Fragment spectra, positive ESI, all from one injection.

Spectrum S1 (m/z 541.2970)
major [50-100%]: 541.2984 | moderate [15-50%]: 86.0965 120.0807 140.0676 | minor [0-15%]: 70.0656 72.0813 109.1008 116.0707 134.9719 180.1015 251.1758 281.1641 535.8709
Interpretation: Low-mass fragments fit 120.0807 C8H10N+, 116.0707 C5H10NO2+, 109.1008 C8H13+, 86.0965 C5H12N+, 72.0813 C4H10N+, 70.0656 C4H8N+. Often a marker: 120.0807 (phenylalanine immonium), 86.0965 (leucine or isoleucine immonium), 70.0656 (proline immonium); isomers are possible. No formula scored well. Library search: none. Retention time: 207 s.

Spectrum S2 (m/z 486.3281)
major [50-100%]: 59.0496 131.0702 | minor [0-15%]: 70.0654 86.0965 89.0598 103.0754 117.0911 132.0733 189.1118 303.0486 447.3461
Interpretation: Low-mass fragments fit 89.0598 C4H9O2+, 59.0496 C3H7O+. Candidate ion formulas, none certain: C22H48NO10+ 0.11. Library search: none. Retention time: 208 s.

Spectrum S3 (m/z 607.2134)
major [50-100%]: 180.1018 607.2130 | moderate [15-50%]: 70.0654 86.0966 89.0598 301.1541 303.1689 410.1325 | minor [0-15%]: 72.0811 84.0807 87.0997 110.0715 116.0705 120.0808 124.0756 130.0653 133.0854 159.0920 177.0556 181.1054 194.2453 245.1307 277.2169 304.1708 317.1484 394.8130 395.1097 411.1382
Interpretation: Low-mass fragments fit 120.0808 C8H10N+, 116.0705 C5H10NO2+, 89.0598 C4H9O2+, 86.0966 C5H12N+, 84.0807 C5H10N+, 72.0811 C4H10N+, 70.0654 C4H8N+. Often a marker: 89.0598 (polyethylene glycol unit), 86.0966 (leucine or isoleucine immonium), 70.0654 (proline immonium); isomers are possible. No formula scored well. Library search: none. Retention time: 209 s.

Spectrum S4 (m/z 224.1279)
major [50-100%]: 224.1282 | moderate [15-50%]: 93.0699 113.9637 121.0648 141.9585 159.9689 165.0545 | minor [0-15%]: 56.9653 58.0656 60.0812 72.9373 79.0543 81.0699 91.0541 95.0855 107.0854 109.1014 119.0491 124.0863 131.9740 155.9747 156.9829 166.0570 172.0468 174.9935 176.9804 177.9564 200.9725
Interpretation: Neutral losses: C3H9N to 165.0545. Assigned ions: 165.0545 C9H9O3+, 121.0648 C8H9O+, 93.0699 C7H9+, 79.0543 C6H7+, 60.0812 C3H10N+, 58.0656 C3H8N+. Tentative composition C12H18NO3+. Retention time: 209 s.

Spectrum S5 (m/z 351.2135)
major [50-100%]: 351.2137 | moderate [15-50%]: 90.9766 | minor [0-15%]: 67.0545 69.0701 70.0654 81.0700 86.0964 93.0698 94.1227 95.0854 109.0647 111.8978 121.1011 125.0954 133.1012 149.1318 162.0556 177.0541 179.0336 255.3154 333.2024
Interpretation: Neutral losses: H2O to 333.2024. Low-mass fragments fit 133.1012 C10H13+, 121.1011 C9H13+, 95.0854 C7H11+, 93.0698 C7H9+, 86.0964 C5H12N+, 81.0700 C6H9+, 70.0654 C4H8N+, 69.0701 C5H9+. Often a marker: 86.0964 (leucine or isoleucine immonium), 70.0654 (proline immonium); isomers are possible. No formula scored well. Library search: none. Retention time: 209 s.

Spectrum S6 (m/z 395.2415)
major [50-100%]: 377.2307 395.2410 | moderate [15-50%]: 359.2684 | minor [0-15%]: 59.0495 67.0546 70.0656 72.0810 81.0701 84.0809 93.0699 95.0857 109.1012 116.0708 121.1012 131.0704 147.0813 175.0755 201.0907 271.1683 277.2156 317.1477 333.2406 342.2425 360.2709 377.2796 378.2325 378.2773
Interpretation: Neutral losses: H2O to 377.2307. Likely formula C20H36O6 ([M+Na]+, ion C20H36NaO6+). This scan alone may not settle the call. Retention time: 211 s.

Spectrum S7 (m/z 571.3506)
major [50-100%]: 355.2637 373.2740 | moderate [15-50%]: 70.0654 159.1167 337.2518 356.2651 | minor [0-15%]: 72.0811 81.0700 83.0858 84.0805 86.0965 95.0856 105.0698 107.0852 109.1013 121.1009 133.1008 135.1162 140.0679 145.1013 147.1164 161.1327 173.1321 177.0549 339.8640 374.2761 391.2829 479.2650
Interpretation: Low-mass fragments fit 161.1327 C12H17+, 159.1167 C12H15+, 145.1013 C11H13+, 133.1008 C10H13+, 86.0965 C5H12N+, 81.0700 C6H9+, 72.0811 C4H10N+, 70.0654 C4H8N+. Often a marker: 70.0654 (proline immonium); isomers are possible. Candidate ion formulas, none certain: C29H52N2O7P+ 0.16. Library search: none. Retention time: 211 s.

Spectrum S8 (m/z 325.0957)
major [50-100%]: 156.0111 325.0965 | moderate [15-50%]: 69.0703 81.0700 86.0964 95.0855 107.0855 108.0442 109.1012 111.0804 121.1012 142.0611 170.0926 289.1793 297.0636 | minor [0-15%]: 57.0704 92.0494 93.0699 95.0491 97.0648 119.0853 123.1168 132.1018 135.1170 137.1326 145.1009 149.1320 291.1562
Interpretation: Neutral losses: C2H4 to 297.0636. Assigned ions: 156.0111 C6H6NO2S+, 142.0611 C5H8N3O2+. Likely formula C13H16N4O4S ([M+H]+, ion C13H17N4O4S+). Class: Benzene and substituted derivatives. Retention time: 212 s.

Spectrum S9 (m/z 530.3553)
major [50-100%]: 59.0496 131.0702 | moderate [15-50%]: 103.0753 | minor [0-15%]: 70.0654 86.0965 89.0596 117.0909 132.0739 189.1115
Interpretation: Assigned ions: 131.0702 C6H11O3+, 117.0909 C6H13O2+, 103.0753 C5H11O2+, 59.0496 C3H7O+. Tentative composition C24H52NO11+. Retention time: 212 s.

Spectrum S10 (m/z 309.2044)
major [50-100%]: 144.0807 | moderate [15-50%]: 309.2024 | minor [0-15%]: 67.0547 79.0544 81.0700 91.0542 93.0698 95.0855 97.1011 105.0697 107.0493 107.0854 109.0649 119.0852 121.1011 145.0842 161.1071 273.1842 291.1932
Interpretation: Neutral losses: H2O to 291.1932. Fragment formulas: 107.0493 C7H7O+, 81.0700 C6H9+. Composition C18H29O4+; not identified further. Some main peaks are unassigned, so the spectrum may be mixed. Retention time: 212 s.

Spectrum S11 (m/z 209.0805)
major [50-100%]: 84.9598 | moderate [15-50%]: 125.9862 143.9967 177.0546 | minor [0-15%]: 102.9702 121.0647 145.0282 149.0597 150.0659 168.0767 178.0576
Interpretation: Neutral losses: CH4O to 177.0546. Composition C11H13O4+; not identified further. This scan alone may not settle the call. Some main peaks are unassigned, so the spectrum may be mixed. Retention time: 213 s.

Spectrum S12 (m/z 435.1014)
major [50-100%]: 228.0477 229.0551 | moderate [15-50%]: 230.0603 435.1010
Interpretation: Candidate ion formulas, none certain: C19H19N2O10+ 0.45; C17H20N2NaO10+ 0.11. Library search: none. Retention time: 213 s.

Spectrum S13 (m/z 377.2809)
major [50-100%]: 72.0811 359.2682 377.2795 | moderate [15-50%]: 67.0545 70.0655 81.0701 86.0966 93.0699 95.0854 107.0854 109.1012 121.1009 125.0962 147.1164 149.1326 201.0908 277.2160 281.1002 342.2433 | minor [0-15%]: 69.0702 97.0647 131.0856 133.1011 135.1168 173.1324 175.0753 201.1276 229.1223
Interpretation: Neutral losses: H2O + NH3 to 342.2433. Fragment formulas: 359.2682 C22H35N2O2+, 72.0811 C4H10N+. Tentative composition C22H37N2O3+. Retention time: 213 s.

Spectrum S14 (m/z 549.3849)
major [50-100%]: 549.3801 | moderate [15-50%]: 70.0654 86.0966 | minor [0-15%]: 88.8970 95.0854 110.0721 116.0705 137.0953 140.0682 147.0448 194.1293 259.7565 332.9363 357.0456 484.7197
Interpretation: Low-mass fragments fit 116.0705 C5H10NO2+, 95.0854 C7H11+, 86.0966 C5H12N+, 70.0654 C4H8N+. Often a marker: 86.0966 (leucine or isoleucine immonium), 70.0654 (proline immonium); isomers are possible. No formula scored well. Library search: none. Retention time: 213 s.

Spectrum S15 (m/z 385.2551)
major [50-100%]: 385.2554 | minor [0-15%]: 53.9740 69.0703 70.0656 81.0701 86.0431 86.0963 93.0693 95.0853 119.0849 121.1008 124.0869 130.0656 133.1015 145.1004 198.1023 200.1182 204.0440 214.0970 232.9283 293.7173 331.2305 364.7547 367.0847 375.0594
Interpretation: Low-mass fragments fit 145.1004 C11H13+, 133.1015 C10H13+, 121.1008 C9H13+, 95.0853 C7H11+, 86.0963 C5H12N+, 81.0701 C6H9+, 70.0656 C4H8N+, 69.0703 C5H9+. Often a marker: 86.0963 (leucine or isoleucine immonium); isomers are possible. No formula scored well. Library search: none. Retention time: 214 s.

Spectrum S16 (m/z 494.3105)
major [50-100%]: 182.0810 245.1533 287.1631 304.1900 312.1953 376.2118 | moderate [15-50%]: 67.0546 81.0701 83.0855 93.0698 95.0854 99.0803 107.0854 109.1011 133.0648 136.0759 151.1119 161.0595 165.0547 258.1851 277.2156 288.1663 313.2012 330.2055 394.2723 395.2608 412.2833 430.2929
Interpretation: Neutral losses: CH2O2 + H2O to 430.2929. Likely formula C27H43NO7 ([M+H]+, ion C27H44NO7+). Retention time: 215 s.

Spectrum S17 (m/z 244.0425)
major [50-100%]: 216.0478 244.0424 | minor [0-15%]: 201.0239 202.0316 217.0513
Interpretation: Neutral losses: CO to 216.0478, C2H2O to 202.0316. Fragment formulas: 216.0478 C12H10NOS+, 202.0316 C11H8NOS+. Likely formula C13H9NO2S ([M+H]+, ion C13H10NO2S+). Retention time: 216 s.

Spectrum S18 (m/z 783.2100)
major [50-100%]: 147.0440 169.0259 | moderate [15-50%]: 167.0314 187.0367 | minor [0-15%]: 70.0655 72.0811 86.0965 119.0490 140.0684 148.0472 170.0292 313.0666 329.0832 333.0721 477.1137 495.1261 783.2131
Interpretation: Fragments: 477.1137 C24H22NaO9+, 333.0721 C18H14NaO5+, 187.0367 C9H8NaO3+, 169.0259 C9H6NaO2+, 167.0314 C6H8NaO4+, 147.0440 C9H7O2+. Likely formula C36H40O18 ([M+Na]+, ion C36H40NaO18+). Retention time: 217 s.

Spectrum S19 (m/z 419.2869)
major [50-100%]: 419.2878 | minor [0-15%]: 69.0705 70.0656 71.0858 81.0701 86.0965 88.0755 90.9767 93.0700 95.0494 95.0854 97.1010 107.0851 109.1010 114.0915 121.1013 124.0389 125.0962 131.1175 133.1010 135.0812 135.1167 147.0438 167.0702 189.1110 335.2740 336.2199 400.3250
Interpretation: Tentative composition C22H40N2NaO4+. Another ion of the same compound would help confirm this. Retention time: 217 s.

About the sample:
Sample origin: Mus musculus
Mass spectrometer: Q Exactive
Preparation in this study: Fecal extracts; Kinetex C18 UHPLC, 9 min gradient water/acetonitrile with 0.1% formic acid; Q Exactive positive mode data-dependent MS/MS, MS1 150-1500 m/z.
Method: C18 UHPLC, Q Exactive, positive mode
Strain: C57BL/6N
Material: feces
Project: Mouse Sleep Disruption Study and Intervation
Keywords: Sleep Disruption
